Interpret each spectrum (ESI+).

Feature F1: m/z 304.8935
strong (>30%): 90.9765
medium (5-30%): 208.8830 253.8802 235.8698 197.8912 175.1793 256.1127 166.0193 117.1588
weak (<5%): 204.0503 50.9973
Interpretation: Reads as inorganic or metal-containing ion. Confidence 0.80. Observed at 0.1 min.

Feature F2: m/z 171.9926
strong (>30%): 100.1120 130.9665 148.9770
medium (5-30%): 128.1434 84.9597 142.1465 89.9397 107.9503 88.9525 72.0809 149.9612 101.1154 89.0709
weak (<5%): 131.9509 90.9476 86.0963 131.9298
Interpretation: Reads as inorganic or metal-containing ion. Confidence 0.80. Observed at 0.1 min.

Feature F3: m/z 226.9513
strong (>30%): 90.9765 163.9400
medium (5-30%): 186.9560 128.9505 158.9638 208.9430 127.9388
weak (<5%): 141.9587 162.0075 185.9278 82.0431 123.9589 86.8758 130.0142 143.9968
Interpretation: Reads as inorganic or metal-containing ion. Confidence 0.80. Observed at 0.1 min.

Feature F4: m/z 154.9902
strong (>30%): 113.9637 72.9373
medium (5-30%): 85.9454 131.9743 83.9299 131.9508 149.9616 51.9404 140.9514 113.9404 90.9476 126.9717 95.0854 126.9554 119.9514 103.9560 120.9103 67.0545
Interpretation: Reads as inorganic or metal-containing ion. Confidence 0.80. Observed at 0.2 min.

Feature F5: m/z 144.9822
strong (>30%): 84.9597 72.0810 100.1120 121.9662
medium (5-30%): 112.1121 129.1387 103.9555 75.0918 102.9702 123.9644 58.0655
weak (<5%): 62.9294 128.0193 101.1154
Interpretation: Reads as inorganic or metal-containing ion. Confidence 0.80. Observed at 0.2 min.

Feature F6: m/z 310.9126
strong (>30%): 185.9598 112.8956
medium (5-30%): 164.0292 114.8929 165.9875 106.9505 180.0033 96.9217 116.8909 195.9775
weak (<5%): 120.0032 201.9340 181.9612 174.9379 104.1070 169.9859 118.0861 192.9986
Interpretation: Reads as inorganic or metal-containing ion. Confidence 0.80. Observed at 0.2 min.

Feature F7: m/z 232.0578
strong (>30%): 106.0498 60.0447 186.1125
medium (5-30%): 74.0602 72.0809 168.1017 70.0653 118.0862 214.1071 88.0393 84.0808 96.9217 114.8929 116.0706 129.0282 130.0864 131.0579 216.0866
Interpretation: Likely formula C7H15NO5 ([M+K]+, ion C7H15KNO5+). This ion alone may not settle the call. Confidence 0.87. Observed at 0.2 min.
Peak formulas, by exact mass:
  130.0864: C6H12NO2+
  118.0862: C5H12NO2+
  116.0706: C5H10NO2+
  106.0498: C3H8NO3+
  88.0393: C3H6NO2+
  84.0808: C5H10N+
  74.0602: C3H8NO+
  72.0809: C4H10N+
  70.0653: C4H8N+
  60.0447: C2H6NO+

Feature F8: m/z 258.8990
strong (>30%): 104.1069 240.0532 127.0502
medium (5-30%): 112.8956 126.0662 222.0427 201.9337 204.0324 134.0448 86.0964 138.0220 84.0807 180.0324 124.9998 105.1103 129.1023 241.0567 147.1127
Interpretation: Unknown. Observed at 0.2 min.

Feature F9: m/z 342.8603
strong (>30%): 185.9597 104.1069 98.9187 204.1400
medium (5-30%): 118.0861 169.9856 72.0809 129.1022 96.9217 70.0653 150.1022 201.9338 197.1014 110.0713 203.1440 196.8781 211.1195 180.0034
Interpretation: By mass alone: 129.1022 C6H13N2O+, 118.0861 C5H12NO2+, 110.0713 C5H8N3+, 104.1069 C5H14NO+, 72.0809 C4H10N+, 70.0653 C4H8N+. Observed at 0.2 min.

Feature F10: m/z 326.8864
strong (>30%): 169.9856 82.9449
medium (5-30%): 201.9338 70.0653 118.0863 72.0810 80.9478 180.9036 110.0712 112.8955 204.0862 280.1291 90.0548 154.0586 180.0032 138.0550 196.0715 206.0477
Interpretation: By mass alone: 118.0863 C5H12NO2+, 110.0712 C5H8N3+, 90.0548 C3H8NO2+, 72.0810 C4H10N+, 70.0653 C4H8N+. Observed at 0.3 min.

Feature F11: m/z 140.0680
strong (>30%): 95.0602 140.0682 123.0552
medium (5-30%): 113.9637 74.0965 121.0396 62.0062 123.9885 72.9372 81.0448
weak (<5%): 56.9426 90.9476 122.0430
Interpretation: Ion formula C5H11NNaO2+; adduct and structure open. This ion alone may not settle the call. Some main peaks are unassigned, so the spectrum may be mixed. Observed at 0.3 min.

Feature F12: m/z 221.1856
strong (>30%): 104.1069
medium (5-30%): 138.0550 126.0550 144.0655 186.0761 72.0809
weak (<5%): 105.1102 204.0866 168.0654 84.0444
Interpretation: By mass alone: 104.1069 C5H14NO+, 72.0809 C4H10N+. Candidate ion formulas, none certain: C10H25N2O3+ (score 0.11, explains 42%). Observed at 0.3 min.

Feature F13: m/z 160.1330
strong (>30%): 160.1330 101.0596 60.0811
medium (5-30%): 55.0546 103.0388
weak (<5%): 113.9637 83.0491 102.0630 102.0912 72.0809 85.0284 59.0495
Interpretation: Tentatively (2-hydroxy-4-oxopentyl)-trimethylazanium, CC(=O)CC(O)C[N+](C)(C)C (C8H18NO2, [M]+). Likely class: Organonitrogen compounds. Confidence 0.56. Observed at 0.3 min.
Peak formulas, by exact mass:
  160.1330: C8H18NO2+ precursor
  102.0912: C5H12NO+ loss of C3H6O
  101.0596: C5H9O2+ loss of C3H9N
  83.0491: C5H7O+ loss of C3H11NO
  60.0811: C3H10N+
  55.0546: C4H7+
Chance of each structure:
  (2-hydroxy-4-oxopentyl)-trimethylazanium, CC(=O)CC(O)C[N+](C)(C)C as [M]+: 56%
  4-aminovaleric acid betaine, CC(CCC(=O)[O-])[N+](C)(C)C as [M+H]+: 4%
  something else: 40%

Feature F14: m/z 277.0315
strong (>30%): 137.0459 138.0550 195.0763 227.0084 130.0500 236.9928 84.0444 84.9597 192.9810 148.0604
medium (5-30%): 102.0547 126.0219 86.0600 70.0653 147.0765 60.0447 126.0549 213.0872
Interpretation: By mass alone: 148.0604 C5H10NO4+, 137.0459 C5H5N4O+, 130.0500 C5H8NO3+, 126.0549 C6H8NO2+, 102.0547 C4H8NO2+, 86.0600 C4H8NO+, 84.0444 C4H6NO+, 70.0653 C4H8N+, 60.0447 C2H6NO+. Observed at 0.3 min.

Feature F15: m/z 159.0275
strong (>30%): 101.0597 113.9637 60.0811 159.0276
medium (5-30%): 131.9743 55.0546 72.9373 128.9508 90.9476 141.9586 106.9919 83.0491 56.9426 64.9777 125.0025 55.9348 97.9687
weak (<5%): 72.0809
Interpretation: Reads as inorganic or metal-containing ion. Confidence 0.80. Observed at 0.3 min.

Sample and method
Organism or sample type: Mus sp.
Instrument: Q Exactive
Sample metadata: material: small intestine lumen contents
Study: Mice GI lumen contents
